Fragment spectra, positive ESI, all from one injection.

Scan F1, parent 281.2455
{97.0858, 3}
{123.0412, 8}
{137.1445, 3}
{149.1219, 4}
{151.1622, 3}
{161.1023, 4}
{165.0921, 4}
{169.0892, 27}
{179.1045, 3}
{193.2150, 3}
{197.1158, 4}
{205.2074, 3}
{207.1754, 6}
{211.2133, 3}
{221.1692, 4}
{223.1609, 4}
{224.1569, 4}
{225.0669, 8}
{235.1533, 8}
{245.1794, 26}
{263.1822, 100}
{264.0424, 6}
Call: Ion formula probably C18H33O2+. This scan alone may not settle the call. Much of the strong signal is not assigned to this ion. Eluted at 804 s.

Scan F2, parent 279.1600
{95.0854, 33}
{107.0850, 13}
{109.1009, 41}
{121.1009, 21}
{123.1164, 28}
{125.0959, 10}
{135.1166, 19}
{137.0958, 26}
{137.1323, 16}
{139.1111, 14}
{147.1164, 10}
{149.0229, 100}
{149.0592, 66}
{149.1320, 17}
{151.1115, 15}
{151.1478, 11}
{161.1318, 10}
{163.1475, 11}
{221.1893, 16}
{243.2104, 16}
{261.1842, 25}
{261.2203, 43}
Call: By mass alone: 163.1475 C12H19+, 161.1318 C12H17+, 151.1478 C11H19+, 149.1320 C11H17+, 147.1164 C11H15+, 137.1323 C10H17+, 135.1166 C10H15+, 123.1164 C9H15+, 121.1009 C9H13+, 109.1009 C8H13+, 107.0850 C8H11+, 95.0854 C7H11+. No formula scored well. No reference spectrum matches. Eluted at 807 s.

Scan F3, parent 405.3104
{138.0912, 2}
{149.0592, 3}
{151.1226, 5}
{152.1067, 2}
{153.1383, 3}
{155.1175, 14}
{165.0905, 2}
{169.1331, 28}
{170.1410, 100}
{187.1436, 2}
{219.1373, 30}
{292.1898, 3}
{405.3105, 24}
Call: Ion formula probably C24H41N2O3+. This scan alone may not settle the call. Eluted at 827 s.
Assigned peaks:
405.3105: C24H41N2O3+ (precursor)
219.1373: C14H19O2+
169.1331: C9H17N2O+
155.1175: C8H15N2O+
151.1226: C9H15N2+

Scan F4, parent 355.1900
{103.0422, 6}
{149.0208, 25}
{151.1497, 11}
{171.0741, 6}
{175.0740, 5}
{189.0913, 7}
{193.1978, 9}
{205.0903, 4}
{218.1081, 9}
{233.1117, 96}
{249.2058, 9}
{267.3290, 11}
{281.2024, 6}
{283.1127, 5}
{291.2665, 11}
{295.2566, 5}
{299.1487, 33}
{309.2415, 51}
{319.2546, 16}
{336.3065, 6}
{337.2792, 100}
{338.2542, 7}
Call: Ion formula C22H27O4+; adduct and structure open. This scan alone may not settle the call. Much of the strong signal is not assigned to this ion. Eluted at 824 s.

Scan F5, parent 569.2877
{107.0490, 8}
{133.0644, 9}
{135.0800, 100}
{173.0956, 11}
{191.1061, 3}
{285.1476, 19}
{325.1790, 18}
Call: [M+H]+ of C36H40O6; a weak lead is CC(C)(c1ccc(O)cc1)c1ccc(OCC(O)COc2ccc(C(C)(C)c3ccc(OCC4CO4)cc3)cc2)cc1 or something close to it. Likely class: Benzene and substituted derivatives. Eluted at 802 s.
Assigned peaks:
325.1790: C21H25O3+
285.1476: C18H21O3+
173.0956: C12H13O+
135.0800: C9H11O+
133.0644: C9H9O+
107.0490: C7H7O+
Structure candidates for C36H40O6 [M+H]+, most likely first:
0.30 CC1(C)c2ccc(cc2)OCC(O)COc2ccc(cc2)C(C)(C)c2ccc(cc2)OCC(O)COc2ccc1cc2
0.25 CC(C)(c1ccc(O)cc1)c1ccc(OCC(O)COc2ccc(C(C)(C)c3ccc(OCC4CO4)cc3)cc2)cc1
0.45 none of these

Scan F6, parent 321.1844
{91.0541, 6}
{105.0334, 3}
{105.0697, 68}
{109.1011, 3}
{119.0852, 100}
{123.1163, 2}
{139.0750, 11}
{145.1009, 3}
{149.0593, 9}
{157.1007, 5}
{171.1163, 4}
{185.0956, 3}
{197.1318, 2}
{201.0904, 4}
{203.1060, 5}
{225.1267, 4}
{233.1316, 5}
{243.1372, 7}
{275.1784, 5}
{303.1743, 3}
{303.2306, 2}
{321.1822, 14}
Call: Ion C22H25O2+, likely [M+H]+ of C22H24O2; structure open. Eluted at 835 s.
Assigned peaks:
321.1822: C22H25O2+ (precursor)
275.1784: C21H23+
243.1372: C16H19O2+
233.1316: C18H17+
203.1060: C13H15O2+
201.0904: C13H13O2+
171.1163: C13H15+
157.1007: C12H13+
149.0593: C9H9O2+
139.0750: C8H11O2+
119.0852: C9H11+
105.0697: C8H9+
91.0541: C7H7+

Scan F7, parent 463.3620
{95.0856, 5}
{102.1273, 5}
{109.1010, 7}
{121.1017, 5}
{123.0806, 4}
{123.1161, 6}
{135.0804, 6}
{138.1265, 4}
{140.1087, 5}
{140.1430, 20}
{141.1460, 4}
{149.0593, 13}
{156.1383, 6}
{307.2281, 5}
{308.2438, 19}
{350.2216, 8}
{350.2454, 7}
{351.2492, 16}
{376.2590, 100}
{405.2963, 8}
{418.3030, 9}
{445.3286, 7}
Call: By mass alone: 156.1383 C9H18NO+, 140.1430 C9H18N+, 135.0804 C9H11O+, 123.1161 C9H15+, 121.1017 C9H13+, 109.1010 C8H13+, 102.1273 C6H16N+, 95.0856 C7H11+. Candidate ion formulas, none certain: C26H47N4O3+, score 0.17. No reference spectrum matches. Eluted at 837 s.

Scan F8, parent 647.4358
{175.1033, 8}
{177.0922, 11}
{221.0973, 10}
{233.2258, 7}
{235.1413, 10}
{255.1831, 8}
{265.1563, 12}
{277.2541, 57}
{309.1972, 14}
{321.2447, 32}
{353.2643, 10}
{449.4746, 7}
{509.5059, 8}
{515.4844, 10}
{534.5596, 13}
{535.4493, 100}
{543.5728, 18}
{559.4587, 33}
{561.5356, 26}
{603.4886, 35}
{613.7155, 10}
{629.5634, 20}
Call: Ion formula C34H63O11+; adduct and structure open. This scan alone may not settle the call. Much of the strong signal is not assigned to this ion. Eluted at 842 s.

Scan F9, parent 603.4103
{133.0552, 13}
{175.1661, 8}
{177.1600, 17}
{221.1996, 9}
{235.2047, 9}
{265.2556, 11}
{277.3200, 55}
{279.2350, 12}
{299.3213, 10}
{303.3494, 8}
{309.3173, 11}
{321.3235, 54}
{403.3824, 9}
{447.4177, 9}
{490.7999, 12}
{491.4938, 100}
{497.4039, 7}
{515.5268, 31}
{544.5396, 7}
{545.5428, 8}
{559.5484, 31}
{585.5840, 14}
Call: Ion formula probably C32H59O10+. This scan alone may not settle the call. Much of the strong signal is not assigned to this ion. Eluted at 855 s.

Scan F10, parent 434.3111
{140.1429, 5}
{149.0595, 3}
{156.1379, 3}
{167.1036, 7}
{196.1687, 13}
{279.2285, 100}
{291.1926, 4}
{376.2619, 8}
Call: By mass alone: 140.1429 C9H18N+. No formula scored well. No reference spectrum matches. Eluted at 784 s.

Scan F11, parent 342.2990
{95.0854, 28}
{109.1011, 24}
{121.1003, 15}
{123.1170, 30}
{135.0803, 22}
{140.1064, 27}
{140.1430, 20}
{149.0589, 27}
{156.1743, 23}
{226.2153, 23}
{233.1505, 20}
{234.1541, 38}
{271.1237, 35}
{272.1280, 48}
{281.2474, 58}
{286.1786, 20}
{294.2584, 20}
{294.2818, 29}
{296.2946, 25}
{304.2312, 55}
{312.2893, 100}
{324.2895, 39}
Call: Ion C20H40NO3+, likely [M+H]+ of C20H39NO3; structure open. Eluted at 861 s.
Assigned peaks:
324.2895: C20H38NO2+
312.2893: C19H38NO2+
296.2946: C19H38NO+
281.2474: C18H33O2+
226.2153: C14H28NO+
156.1743: C10H22N+
140.1430: C9H18N+
140.1064: C8H14NO+
135.0803: C9H11O+
123.1170: C9H15+
121.1003: C9H13+
109.1011: C8H13+
95.0854: C7H11+

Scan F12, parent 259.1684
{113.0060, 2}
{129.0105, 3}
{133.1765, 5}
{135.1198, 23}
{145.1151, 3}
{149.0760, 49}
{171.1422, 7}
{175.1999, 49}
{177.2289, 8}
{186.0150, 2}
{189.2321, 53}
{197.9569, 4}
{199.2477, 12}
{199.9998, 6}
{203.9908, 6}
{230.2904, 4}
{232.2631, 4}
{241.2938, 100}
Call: Ion formula C17H23O2+; adduct and structure open. This scan alone may not settle the call. Much of the strong signal is not assigned to this ion. Eluted at 852 s.

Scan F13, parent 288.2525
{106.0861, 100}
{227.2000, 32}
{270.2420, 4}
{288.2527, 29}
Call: Likely Lauryl diethanolamide, CCCCCCCCCCCC(=O)N(CCO)CCO or a close isomer (C16H33NO3, [M+H]+). Likely class: Fatty Acyls. Eluted at 789 s.
Assigned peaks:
288.2527: C16H34NO3+ (precursor)
270.2420: C16H32NO2+
227.2000: C14H27O2+
106.0861: C4H12NO2+
Structure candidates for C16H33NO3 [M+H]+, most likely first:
0.87 Lauryl diethanolamide, CCCCCCCCCCCC(=O)N(CCO)CCO
0.13 none of these

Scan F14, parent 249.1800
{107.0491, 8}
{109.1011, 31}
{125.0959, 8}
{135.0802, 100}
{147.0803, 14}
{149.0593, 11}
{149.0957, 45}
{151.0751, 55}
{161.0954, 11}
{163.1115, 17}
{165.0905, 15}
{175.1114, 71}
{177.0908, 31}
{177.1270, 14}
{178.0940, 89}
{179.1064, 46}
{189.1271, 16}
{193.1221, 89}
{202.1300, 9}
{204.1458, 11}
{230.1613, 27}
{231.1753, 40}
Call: No formula scored well. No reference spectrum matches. Eluted at 781 s.

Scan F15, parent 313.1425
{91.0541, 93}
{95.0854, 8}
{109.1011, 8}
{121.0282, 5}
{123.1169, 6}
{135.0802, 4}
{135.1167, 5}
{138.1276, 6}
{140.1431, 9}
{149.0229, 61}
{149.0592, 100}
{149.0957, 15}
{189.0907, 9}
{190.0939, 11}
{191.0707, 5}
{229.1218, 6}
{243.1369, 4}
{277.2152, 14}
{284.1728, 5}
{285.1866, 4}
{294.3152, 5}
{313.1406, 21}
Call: [M+H]+ of C19H20O4; a weak lead is Benzyl butyl phthalate, CCCCOC(=O)c1ccccc1C(=O)OCc1ccccc1 or something close to it. Likely class: Benzene and substituted derivatives. Eluted at 814 s.
Assigned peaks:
313.1406: C19H21O4+ (precursor)
243.1369: C16H19O2+
229.1218: C15H17O2+
191.0707: C11H11O3+
189.0907: C12H13O2+
149.0957: C10H13O+
149.0592: C9H9O2+
149.0229: C8H5O3+
135.1167: C10H15+
135.0802: C9H11O+
123.1169: C9H15+
121.0282: C7H5O2+
109.1011: C8H13+
95.0854: C7H11+
91.0541: C7H7+
Structure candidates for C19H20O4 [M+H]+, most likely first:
0.69 Benzyl butyl phthalate, CCCCOC(=O)c1ccccc1C(=O)OCc1ccccc1
0.31 none of these

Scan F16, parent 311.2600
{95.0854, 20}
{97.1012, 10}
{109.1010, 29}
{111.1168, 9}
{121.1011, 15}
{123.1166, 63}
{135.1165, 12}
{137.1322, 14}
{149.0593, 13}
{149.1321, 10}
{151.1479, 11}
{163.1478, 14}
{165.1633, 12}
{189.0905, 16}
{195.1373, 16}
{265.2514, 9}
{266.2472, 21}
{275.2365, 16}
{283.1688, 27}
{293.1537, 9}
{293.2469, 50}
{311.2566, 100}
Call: By mass alone: 111.1168 C8H15+, 109.1010 C8H13+, 97.1012 C7H13+, 95.0854 C7H11+. No formula scored well. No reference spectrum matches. Eluted at 836 s.

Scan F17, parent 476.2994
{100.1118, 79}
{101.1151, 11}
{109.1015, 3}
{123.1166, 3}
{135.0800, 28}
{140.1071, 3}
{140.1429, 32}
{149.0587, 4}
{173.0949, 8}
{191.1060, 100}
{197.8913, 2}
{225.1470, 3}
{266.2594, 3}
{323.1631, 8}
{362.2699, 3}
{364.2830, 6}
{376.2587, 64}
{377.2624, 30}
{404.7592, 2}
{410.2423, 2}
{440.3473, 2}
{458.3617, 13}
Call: Ion formula probably C27H42NO6+. Eluted at 799 s.
Assigned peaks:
376.2587: C23H36O4+•
364.2830: C22H38NO3+
191.1060: C12H15O2+
173.0949: C12H13O+
149.0587: C9H9O2+
135.0800: C9H11O+

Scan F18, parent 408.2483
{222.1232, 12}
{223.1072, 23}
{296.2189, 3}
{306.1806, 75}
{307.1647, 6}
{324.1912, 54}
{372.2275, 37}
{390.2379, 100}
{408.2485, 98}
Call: Ion formula probably C21H34N3O5+. Eluted at 865 s.
Assigned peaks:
408.2485: C21H34N3O5+ (precursor)
390.2379: C21H32N3O4+
372.2275: C21H30N3O3+
324.1912: C16H26N3O4+
307.1647: C16H23N2O4+
306.1806: C16H24N3O3+
223.1072: C11H15N2O3+
222.1232: C11H16N3O2+

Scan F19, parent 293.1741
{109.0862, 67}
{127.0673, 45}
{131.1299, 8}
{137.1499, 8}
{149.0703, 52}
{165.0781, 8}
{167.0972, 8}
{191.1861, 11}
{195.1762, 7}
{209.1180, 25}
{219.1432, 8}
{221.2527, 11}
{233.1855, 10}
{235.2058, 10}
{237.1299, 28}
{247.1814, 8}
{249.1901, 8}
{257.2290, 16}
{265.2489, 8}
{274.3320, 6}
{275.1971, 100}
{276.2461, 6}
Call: Ion formula C17H25O4+; adduct and structure open. This scan alone may not settle the call. Much of the strong signal is not assigned to this ion. Eluted at 777 s.

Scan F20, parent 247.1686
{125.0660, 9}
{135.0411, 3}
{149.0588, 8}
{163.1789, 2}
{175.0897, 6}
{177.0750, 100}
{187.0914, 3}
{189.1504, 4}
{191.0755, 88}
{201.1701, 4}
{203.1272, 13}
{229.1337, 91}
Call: Ion formula C16H23O2+; adduct and structure open. This scan alone may not settle the call. Much of the strong signal is not assigned to this ion. Eluted at 797 s.

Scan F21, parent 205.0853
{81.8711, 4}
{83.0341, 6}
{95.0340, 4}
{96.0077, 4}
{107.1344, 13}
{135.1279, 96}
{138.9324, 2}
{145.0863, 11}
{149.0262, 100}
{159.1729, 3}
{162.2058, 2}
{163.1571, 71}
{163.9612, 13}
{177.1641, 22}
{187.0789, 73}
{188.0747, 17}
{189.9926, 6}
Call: Ion formula C12H13O3+; adduct and structure open. This scan alone may not settle the call. Much of the strong signal is not assigned to this ion. Eluted at 820 s.

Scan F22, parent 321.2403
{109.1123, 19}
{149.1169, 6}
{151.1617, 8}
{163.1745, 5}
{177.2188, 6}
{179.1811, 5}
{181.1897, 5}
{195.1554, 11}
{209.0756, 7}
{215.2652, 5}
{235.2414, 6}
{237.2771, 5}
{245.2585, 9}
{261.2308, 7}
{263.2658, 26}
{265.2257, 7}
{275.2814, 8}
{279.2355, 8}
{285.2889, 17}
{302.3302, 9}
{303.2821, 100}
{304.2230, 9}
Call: Ion formula probably C20H33O3+. This scan alone may not settle the call. Much of the strong signal is not assigned to this ion. Eluted at 773 s.

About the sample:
Species: Homo sapiens
Acquired on: LTQ Orbitrap Velos
Method: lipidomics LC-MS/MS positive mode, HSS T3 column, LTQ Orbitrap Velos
Treatment: mock infection
Time: 0 h
Material: primary human airway epithelial cells
Data set: Primary human airway epithelial cells lipidome response to an icMERS coronavirus MHAE003
Keywords: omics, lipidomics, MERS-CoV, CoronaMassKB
